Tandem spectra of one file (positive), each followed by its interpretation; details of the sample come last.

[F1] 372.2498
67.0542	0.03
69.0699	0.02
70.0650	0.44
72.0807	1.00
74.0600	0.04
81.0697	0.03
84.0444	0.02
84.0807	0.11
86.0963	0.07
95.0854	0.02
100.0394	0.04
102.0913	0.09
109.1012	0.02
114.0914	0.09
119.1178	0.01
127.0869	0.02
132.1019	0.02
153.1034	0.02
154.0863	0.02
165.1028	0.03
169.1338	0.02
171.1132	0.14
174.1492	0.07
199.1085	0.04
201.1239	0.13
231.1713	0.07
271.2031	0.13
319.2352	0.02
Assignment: Ion formula probably C18H34N3O5+. RT = 5.4 min.
Fragment ions: m/z 70.0650 C4H8N+; m/z 72.0807 C4H10N+; m/z 84.0807 C5H10N+; m/z 86.0963 C5H12N+; m/z 102.0913 C5H12NO+; m/z 114.0914 C6H12NO+; m/z 171.1132 C8H15N2O2+; m/z 174.1492 C9H20NO2+; m/z 201.1239 C9H17N2O3+; m/z 231.1713 C11H23N2O3+

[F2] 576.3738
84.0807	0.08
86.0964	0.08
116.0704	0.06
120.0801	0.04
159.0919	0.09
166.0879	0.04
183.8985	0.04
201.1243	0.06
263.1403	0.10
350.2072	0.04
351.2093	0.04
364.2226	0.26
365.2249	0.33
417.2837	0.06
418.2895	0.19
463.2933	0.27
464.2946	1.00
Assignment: Ion formula C28H51N5NaO6+; adduct and structure open. Another ion of the same compound would help confirm this. RT = 5.4 min

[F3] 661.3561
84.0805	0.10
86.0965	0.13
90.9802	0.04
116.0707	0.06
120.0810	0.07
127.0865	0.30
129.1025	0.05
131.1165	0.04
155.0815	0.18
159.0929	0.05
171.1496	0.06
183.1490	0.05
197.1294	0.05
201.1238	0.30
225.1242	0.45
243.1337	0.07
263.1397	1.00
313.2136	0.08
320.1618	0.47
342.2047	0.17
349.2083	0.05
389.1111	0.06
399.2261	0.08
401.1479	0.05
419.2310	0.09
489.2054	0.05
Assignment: Fragments with one fitting formula: 171.1496 C9H19N2O+, 155.0815 C7H11N2O2+, 127.0865 C6H11N2O+, 120.0810 C8H10N+, 116.0707 C5H10NO2+, 86.0965 C5H12N+, 84.0805 C5H10N+. RT = 5.5 min

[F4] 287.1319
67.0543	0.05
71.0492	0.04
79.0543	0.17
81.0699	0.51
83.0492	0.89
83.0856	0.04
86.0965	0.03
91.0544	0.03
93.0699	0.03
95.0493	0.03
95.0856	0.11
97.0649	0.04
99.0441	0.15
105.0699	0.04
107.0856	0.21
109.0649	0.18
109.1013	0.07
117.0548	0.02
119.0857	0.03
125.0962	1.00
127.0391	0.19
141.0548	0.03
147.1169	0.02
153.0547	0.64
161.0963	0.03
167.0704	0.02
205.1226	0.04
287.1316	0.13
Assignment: Tentative formulas, best first: C14H23O4S+, score 0.86. If C14H23O4S+: main product ions: 153.0547 C8H9O3+, 127.0391 C6H7O3+, 125.0962 C8H13O+, 109.1013 C8H13+, 109.0649 C7H9O+, 107.0856 C8H11+, 99.0441 C5H7O2+, 95.0856 C7H11+, 83.0492 C5H7O+, 81.0699 C6H9+, 79.0543 C6H7+, 71.0492 C4H7O+, 67.0543 C5H7+. RT = 5.5 min

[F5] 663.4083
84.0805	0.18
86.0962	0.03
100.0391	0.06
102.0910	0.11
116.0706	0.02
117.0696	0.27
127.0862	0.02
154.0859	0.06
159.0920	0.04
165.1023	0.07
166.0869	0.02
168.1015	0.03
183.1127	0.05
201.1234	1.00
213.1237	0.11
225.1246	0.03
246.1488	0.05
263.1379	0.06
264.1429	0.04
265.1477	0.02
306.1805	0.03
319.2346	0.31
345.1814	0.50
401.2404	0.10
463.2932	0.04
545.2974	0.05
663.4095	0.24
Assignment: Fragments with one fitting formula: 165.1023 C9H13N2O+, 117.0696 C9H9+, 100.0391 C4H6NO2+, 84.0805 C5H10N+. RT = 5.5 min

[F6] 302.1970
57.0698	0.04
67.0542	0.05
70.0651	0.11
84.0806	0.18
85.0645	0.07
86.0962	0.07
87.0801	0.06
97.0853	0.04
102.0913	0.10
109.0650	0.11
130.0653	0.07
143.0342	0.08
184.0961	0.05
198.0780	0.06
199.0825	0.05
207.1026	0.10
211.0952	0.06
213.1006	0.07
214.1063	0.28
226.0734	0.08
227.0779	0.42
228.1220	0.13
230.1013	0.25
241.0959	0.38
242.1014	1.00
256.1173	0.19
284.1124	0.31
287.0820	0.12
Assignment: Fragments with one fitting formula: 143.0342 C6H7O4+, 109.0650 C7H9O+, 102.0913 C5H12NO+, 86.0962 C5H12N+, 84.0806 C5H10N+, 70.0651 C4H8N+, 67.0542 C5H7+. RT = 5.5 min

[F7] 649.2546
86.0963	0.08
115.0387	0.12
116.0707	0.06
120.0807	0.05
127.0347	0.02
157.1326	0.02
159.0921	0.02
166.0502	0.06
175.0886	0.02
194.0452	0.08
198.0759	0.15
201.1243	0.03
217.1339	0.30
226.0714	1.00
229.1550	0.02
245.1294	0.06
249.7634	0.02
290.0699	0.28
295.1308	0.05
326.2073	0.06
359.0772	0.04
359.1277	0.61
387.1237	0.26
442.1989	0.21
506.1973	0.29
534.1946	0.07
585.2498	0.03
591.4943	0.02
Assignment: Fragments with one fitting formula: 116.0707 C5H10NO2+, 115.0387 C5H7O3+, 86.0963 C5H12N+. RT = 5.5 min

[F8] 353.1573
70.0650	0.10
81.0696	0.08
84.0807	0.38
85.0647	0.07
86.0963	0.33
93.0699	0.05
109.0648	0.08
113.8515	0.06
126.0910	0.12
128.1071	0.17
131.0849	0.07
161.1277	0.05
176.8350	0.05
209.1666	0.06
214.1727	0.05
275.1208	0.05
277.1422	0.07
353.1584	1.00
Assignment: Fragments with one fitting formula: 128.1071 C7H14NO+, 109.0648 C7H9O+, 93.0699 C7H9+, 86.0963 C5H12N+, 85.0647 C5H9O+, 84.0807 C5H10N+, 81.0696 C6H9+, 70.0650 C4H8N+. RT = 5.4 min

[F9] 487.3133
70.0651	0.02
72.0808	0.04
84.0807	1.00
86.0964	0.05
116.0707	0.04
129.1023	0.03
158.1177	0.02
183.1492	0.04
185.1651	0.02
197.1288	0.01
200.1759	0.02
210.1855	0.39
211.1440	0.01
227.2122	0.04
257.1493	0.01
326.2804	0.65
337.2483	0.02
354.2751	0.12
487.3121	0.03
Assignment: Fragments with one fitting formula: 84.0807 C5H10N+. Tentative formulas, best first: C23H43N4O7+, score 0.16. RT = 5.4 min

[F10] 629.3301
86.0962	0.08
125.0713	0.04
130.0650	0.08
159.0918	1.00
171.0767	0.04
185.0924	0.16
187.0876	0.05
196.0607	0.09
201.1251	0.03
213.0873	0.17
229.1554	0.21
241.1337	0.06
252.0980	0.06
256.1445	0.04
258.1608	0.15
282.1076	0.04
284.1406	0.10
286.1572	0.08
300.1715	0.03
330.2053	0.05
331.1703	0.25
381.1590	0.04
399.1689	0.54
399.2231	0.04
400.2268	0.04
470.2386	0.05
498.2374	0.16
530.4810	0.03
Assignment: Ion formula probably C31H45N6O8+. RT = 5.5 min.
Fragment ions: m/z 86.0962 C5H12N+; m/z 125.0713 C6H9N2O+; m/z 130.0650 C9H8N+; m/z 159.0918 C10H11N2+; m/z 171.0767 C7H11N2O3+; m/z 185.0924 C8H13N2O3+; m/z 187.0876 C11H11N2O+; m/z 196.0607 C9H10NO4+; m/z 213.0873 C9H13N2O4+; m/z 229.1554 C11H21N2O3+; m/z 241.1337 C15H17N2O+; m/z 252.0980 C11H14N3O4+; m/z 256.1445 C15H18N3O+; m/z 258.1608 C15H20N3O+; m/z 331.1703 C23H23O2+; m/z 399.1689 C22H25NO6+•; m/z 470.2386 C24H32N5O5+

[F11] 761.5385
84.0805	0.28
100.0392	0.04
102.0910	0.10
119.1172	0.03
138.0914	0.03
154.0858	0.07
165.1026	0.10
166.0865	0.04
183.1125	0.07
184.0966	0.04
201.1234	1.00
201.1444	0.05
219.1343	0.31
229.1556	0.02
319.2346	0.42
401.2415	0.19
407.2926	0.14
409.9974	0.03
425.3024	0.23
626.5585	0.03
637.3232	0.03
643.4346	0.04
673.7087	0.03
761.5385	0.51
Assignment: Fragments with one fitting formula: 165.1026 C9H13N2O+, 84.0805 C5H10N+. RT = 5.4 min

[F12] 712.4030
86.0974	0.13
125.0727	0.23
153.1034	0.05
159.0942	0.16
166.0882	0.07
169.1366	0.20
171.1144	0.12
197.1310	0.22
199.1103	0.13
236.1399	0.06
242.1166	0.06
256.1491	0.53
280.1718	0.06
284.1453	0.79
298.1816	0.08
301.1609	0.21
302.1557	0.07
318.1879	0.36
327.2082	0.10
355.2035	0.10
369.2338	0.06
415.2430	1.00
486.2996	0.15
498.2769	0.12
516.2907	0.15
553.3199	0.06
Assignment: Ion formula probably C36H54N7O8+. RT = 5.4 min.
Fragment ions: m/z 86.0974 C5H12N+; m/z 199.1103 C12H13N3+•; m/z 236.1399 C12H18N3O2+; m/z 280.1718 C8H22N7O4+; m/z 284.1453 C9H22N3O7+; m/z 298.1816 C19H24NO2+; m/z 302.1557 C9H24N3O8+; m/z 318.1879 C11H24N7O4+; m/z 327.2082 C20H27N2O2+; m/z 553.3199 C34H41N4O3+

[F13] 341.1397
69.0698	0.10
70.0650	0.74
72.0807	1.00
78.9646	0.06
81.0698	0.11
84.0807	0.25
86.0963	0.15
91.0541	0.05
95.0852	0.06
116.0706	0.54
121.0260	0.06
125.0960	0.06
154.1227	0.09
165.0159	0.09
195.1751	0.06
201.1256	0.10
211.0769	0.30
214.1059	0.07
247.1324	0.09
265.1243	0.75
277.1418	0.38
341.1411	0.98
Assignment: Fragments with one fitting formula: 154.1227 C9H16NO+, 125.0960 C8H13O+, 116.0706 C5H10NO2+, 95.0852 C7H11+, 91.0541 C7H7+, 86.0963 C5H12N+, 84.0807 C5H10N+, 81.0698 C6H9+, 72.0807 C4H10N+, 70.0650 C4H8N+, 69.0698 C5H9+. RT = 5.5 min

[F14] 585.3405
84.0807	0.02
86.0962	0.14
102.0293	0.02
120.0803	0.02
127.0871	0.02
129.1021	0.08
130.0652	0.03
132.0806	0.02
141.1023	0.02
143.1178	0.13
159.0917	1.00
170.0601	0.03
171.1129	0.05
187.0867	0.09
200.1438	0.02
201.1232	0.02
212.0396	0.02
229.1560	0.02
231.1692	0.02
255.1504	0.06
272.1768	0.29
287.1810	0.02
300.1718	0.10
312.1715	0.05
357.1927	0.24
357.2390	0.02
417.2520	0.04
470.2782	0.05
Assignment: C30H45N6O6+; most likely C30H44N6O6 as [M+H]+. No structure assigned. RT = 5.5 min.
Fragment ions: m/z 86.0962 C5H12N+; m/z 129.1021 C6H13N2O+; m/z 143.1178 C7H15N2O+; m/z 159.0917 C10H11N2+; m/z 171.1129 C8H15N2O2+; m/z 187.0867 C11H11N2O+; m/z 255.1504 C16H19N2O+; m/z 272.1768 C16H22N3O+; m/z 300.1718 C17H22N3O2+; m/z 312.1715 C18H22N3O2+; m/z 357.1927 C19H25N4O3+

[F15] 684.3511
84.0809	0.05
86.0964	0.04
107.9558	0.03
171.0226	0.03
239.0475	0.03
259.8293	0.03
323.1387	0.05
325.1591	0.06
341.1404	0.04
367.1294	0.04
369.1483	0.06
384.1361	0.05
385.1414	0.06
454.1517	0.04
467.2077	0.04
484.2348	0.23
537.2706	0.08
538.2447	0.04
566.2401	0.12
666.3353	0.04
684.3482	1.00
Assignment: Fragments with one fitting formula: 86.0964 C5H12N+, 84.0809 C5H10N+. RT = 5.5 min

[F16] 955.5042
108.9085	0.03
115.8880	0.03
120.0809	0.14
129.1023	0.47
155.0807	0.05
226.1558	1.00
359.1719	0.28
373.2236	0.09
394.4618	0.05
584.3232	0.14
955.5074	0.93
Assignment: Fragments with one fitting formula: 129.1023 C6H13N2O+, 120.0809 C8H10N+. RT = 5.5 min

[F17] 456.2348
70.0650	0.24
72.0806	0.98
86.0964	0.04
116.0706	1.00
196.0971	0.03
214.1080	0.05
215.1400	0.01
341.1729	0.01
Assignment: Tentative formulas, best first: C21H34N3O8+, score 0.64; C19H39NO9P+, score 0.11. If right, neutral C21H33N3O8, [M+H]+. If C21H34N3O8+: fragments: 214.1080 C10H16NO4+, 116.0706 C5H10NO2+, 72.0806 C4H10N+, 70.0650 C4H8N+. RT = 5.4 min

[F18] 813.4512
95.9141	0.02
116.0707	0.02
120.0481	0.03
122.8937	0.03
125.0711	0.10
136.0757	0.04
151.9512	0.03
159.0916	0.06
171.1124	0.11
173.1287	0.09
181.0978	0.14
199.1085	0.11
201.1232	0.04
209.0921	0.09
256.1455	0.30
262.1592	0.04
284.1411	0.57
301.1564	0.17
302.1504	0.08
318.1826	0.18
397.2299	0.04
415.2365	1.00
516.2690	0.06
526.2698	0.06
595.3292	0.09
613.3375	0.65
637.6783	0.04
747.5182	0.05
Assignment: Fragments with one fitting formula: 173.1287 C8H17N2O2+, 159.0916 C10H11N2+, 125.0711 C6H9N2O+. RT = 5.4 min

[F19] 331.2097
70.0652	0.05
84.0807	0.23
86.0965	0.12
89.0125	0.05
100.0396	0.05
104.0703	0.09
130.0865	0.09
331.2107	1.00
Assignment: Fragments with one fitting formula: 130.0865 C6H12NO2+, 104.0703 C4H10NO2+, 100.0396 C4H6NO2+, 86.0965 C5H12N+, 84.0807 C5H10N+, 70.0652 C4H8N+. RT = 5.4 min

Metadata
Source: Streptomyces coelicolor
Instrument: Orbitrap ID-X
Extract: butanol
Method: Orbitrap ID-X LC-MS/MS
Data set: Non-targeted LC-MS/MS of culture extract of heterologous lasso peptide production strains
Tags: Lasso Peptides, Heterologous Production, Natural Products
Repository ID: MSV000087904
